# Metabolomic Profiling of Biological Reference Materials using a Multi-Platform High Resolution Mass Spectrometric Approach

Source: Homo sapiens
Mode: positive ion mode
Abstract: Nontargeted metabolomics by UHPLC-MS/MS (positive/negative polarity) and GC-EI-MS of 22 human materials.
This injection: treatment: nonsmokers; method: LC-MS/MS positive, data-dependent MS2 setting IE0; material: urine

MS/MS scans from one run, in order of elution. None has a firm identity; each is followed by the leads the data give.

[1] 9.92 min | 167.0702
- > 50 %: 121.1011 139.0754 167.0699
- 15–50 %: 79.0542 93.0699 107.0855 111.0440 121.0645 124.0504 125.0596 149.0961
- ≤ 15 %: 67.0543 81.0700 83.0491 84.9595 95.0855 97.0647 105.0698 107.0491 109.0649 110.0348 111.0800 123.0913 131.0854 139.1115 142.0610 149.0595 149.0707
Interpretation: Likely formula C9H10O3 ([M+H]+, ion C9H11O3+).
Annotated peaks: 167.0699 C9H11O3+ (precursor); 149.0595 C9H9O2+ (loss of H2O); 139.0754 C8H11O2+ (loss of CO); 125.0596 C7H9O2+ (loss of C2H2O); 121.0645 C8H9O+ (loss of CH2O2); 111.0800 C7H11O+ (loss of C2O2); 111.0440 C6H7O2+ (loss of C3H4O); 109.0649 C7H9O+ (loss of C2H2O2); 107.0491 C7H7O+ (loss of C2H4O2); 105.0698 C8H9+ (loss of CH2O3); 97.0647 C6H9O+ (loss of C3H2O2); 95.0855 C7H11+ (loss of C2O3); 93.0699 C7H9+ (loss of C2H2O3); 83.0491 C5H7O+ (loss of C4H4O2); 81.0700 C6H9+ (loss of C3H2O3); 79.0542 C6H7+ (loss of C3H4O3); 67.0543 C5H7+
Candidates for C9H10O3 [M+H]+, with the chance of each: 5% 3-phenyllactic acid, O=C(O)C(O)Cc1ccccc1; 5% COC(C(=O)O)c1ccccc1; 90% not listed

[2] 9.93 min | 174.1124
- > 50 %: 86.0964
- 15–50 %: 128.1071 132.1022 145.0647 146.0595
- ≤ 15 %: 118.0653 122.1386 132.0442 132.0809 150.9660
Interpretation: [M+H]+ of C8H15NO3; a weak lead is N-acetyl-l-leucine, CC(=O)NC(CC(C)C)C(=O)O or something close to it. Class: Carboxylic acids and derivatives.
Annotated peaks: 132.1022 C6H14NO2+ (loss of C2H2O); 128.1071 C7H14NO+ (loss of CH2O2); 86.0964 C5H12N+ (loss of C3H4O3)
Candidates for C8H15NO3 [M+H]+, with the chance of each: 56% N-acetyl-l-leucine, CC(=O)NC(CC(C)C)C(=O)O; 3% N-acetyl-d-norleucine, CCCCC(NC(C)=O)C(=O)O; 41% not listed

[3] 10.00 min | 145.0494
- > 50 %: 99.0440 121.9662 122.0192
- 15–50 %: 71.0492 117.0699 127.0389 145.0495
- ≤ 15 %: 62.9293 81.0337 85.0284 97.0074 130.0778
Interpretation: Ion formula C6H9O4+; adduct and structure open.

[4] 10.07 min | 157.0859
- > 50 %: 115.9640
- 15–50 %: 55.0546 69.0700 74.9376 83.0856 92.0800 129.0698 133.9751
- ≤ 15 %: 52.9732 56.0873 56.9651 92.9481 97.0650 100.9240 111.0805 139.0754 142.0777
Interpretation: Tentative composition C8H13O3+. A better scan would help confirm this. Much of the strong signal is not assigned to this ion.

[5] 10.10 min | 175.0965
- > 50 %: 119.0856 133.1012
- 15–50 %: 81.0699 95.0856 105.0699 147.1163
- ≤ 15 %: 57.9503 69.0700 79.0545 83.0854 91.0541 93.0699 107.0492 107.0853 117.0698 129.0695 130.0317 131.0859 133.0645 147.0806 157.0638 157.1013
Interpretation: Tentative composition C8H15O4+. Possibly formed in the source.

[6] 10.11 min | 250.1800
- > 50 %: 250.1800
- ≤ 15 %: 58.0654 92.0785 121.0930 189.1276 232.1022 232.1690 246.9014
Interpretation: Likely formula C15H23NO2 ([M+H]+, ion C15H24NO2+).
Annotated peaks: 250.1800 C15H24NO2+ (precursor); 232.1690 C15H22NO+ (loss of H2O); 189.1276 C13H17O+ (loss of C2H7NO); 58.0654 C3H8N+
Candidates for C15H23NO2 [M+H]+, with the chance of each: 47% N,O-Desmethyltramadol, CN(C)CC1CCCCC1(O)c1cccc(O)c1; 6% N-Desmethyltramadol, CNCC1CCCCC1(O)c1cccc(OC)c1; 3% Nupharolutine, CC1CCC(c2ccoc2)N2CC(C)(O)CCC12; 44% not listed

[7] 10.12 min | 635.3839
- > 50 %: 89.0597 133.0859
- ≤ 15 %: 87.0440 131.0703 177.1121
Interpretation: Likely HO-PEG14-OH, OCCOCCOCCOCCOCCOCCOCCOCCOCCOCCOCCOCCOCCOCCO (C28H58O15, [M+H]+). Class: Organooxygen compounds.
Annotated peaks: 177.1121 C8H17O4+; 133.0859 C6H13O3+; 131.0703 C6H11O3+; 89.0597 C4H9O2+; 87.0440 C4H7O2+
Candidates for C28H58O15 [M+H]+, with the chance of each: 83% HO-PEG14-OH, OCCOCCOCCOCCOCCOCCOCCOCCOCCOCCOCCOCCOCCOCCO; 17% not listed

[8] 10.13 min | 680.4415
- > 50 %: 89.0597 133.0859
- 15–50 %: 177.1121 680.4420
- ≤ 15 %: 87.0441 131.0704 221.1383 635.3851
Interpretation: Likely formula C30H62O15 ([M+NH4]+, ion C30H66NO15+). Class: Organooxygen compounds.
Annotated peaks: 680.4420 C30H66NO15+ (precursor); 635.3851 C28H59O15+ (loss of C2H7N); 221.1383 C10H21O5+; 177.1121 C8H17O4+; 133.0859 C6H13O3+; 131.0704 C6H11O3+; 89.0597 C4H9O2+; 87.0441 C4H7O2+
Candidates for C30H62O15 [M+NH4]+, with the chance of each: 43% CCOCCOCCOCCOCCOCCOCCOCCOCCOCCOCCOCCOCCOCCOCCO; 17% OCCOCCOCCOCCOCCOCCOCCCCOCCOCCOCCOCCOCCOCCOCCO; 40% not listed

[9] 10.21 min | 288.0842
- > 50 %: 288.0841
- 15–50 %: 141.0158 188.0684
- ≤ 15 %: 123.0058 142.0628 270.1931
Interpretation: Likely N-succinyl-phenylalanine, O=C(O)CCC(=O)NC(Cc1ccccc1)C(=O)O (C13H15NO5, [M+Na]+). Class: Carboxylic acids and derivatives.
Annotated peaks: 288.0841 C13H15NNaO5+ (precursor); 188.0684 C9H11NNaO2+; 142.0628 C8H9NNa+; 141.0158 C4H6NaO4+; 123.0058 C4H4NaO3+
Candidates for C13H15NO5 [M+Na]+, with the chance of each: 79% N-succinyl-phenylalanine, O=C(O)CCC(=O)NC(Cc1ccccc1)C(=O)O; 21% not listed

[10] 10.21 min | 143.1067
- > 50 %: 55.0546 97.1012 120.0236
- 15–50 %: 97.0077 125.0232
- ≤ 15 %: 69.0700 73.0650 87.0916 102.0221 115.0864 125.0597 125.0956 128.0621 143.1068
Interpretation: Likely formula C8H14O2 ([M+H]+, ion C8H15O2+).
Annotated peaks: 143.1068 C8H15O2+ (precursor); 125.0956 C8H13O+ (loss of H2O); 97.1012 C7H13+ (loss of CH2O2); 73.0650 C4H9O+ (loss of C4H6O); 69.0700 C5H9+ (loss of C3H6O2); 55.0546 C4H7+ (loss of C4H8O2)
Candidates for C8H14O2 [M+H]+, with the chance of each: 6% Cyclohexyl acetate, CC(=O)OC1CCCCC1; 5% Cyclohexylacetic acid, O=C(O)CC1CCCCC1; 5% 3-Hexenyl acetate, CCC=CCCOC(C)=O; 84% not listed

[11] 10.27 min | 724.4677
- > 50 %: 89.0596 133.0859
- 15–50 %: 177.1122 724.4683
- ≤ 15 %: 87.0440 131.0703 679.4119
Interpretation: Tentative composition C32H70NO16+.
Annotated peaks: 724.4683 C32H70NO16+ (precursor); 679.4119 C30H63O16+ (loss of C2H7N); 177.1122 C8H17O4+; 133.0859 C6H13O3+; 131.0703 C6H11O3+; 89.0596 C4H9O2+; 87.0440 C4H7O2+
Candidates for C32H66O16 [M+NH4]+, with the chance of each: 11% OCCOCCOCCOCCOCCOCCOCCOCCCCOCCOCCOCCOCCOCCOCCOCCO (in silico); 4% CCOCCOCCOCCOCCOCCOCCOCCOCCOCCOCCOCCOCCOCCOCCOCCO; 85% not listed

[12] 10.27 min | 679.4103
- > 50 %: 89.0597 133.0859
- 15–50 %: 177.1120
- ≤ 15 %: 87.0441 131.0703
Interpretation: Likely HO-PEG15-OH, OCCOCCOCCOCCOCCOCCOCCOCCOCCOCCOCCOCCOCCOCCOCCO (C30H62O16, [M+H]+). Class: Organooxygen compounds.
Annotated peaks: 177.1120 C8H17O4+; 133.0859 C6H13O3+; 131.0703 C6H11O3+; 89.0597 C4H9O2+; 87.0441 C4H7O2+
Candidates for C30H62O16 [M+H]+, with the chance of each: 86% HO-PEG15-OH, OCCOCCOCCOCCOCCOCCOCCOCCOCCOCCOCCOCCOCCOCCOCCO; 14% not listed

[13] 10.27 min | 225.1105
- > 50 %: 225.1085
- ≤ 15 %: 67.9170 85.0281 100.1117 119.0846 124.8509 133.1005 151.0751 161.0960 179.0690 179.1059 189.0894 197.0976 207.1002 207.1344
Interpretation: Mass differences fit H2O to 207.1002, 2 H2O to 189.0894, CH2O2 to 179.1059, C2H6O to 179.0690. Small ions: 85.0281 C4H5O2+. No confident formula. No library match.

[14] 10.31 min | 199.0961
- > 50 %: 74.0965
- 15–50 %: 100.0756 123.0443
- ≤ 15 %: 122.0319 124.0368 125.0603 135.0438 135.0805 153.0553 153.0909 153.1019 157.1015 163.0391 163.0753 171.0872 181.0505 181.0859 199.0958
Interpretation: Likely formula C10H14O4 ([M+H]+, ion C10H15O4+). Much of the strong signal is not assigned to this ion.

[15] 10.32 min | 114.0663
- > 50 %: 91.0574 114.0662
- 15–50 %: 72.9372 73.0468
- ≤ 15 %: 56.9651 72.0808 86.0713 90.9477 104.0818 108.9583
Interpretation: Tentative composition C4H8N3O+. The call may need more than this one scan. Much of the strong signal is not assigned to this ion.

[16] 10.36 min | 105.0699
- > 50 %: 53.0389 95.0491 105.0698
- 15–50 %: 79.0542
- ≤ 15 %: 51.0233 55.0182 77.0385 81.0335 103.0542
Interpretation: Ion formula C8H9+; adduct and structure open.

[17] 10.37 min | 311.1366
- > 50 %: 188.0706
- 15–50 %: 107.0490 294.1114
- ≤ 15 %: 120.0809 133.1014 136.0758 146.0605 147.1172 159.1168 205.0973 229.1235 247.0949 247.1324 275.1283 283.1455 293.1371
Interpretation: Tentative composition C16H20N2NaO3+. This ion alone may not settle the call.
Annotated peaks: 247.1324 C15H19O3+ (loss of CHN2Na); 205.0973 C11H13N2O2+; 188.0706 C11H10NO2+; 159.1168 C12H15+; 147.1172 C11H15+; 146.0605 C9H8NO+; 136.0758 C8H10NO+; 133.1014 C10H13+; 120.0809 C8H10N+; 107.0490 C7H7O+

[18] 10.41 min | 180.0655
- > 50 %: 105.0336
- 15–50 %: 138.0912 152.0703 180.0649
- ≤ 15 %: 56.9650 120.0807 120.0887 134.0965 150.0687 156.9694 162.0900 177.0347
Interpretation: Likely Hippuric acid, O=C(O)CNC(=O)c1ccccc1 (C9H9NO3, [M+H]+). Class: Benzene and substituted derivatives. A better scan would help confirm this.
Annotated peaks: 180.0649 C9H10NO3+ (precursor); 152.0703 C8H10NO2+ (loss of CO); 105.0336 C7H5O+ benzoyl
Candidates for C9H9NO3 [M+H]+, with the chance of each: 87% Hippuric acid, O=C(O)CNC(=O)c1ccccc1; 13% not listed

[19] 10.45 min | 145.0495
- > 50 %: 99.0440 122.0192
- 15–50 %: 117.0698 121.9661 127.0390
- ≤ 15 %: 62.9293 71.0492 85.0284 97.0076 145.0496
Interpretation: Ion formula C6H9O4+; adduct and structure open.
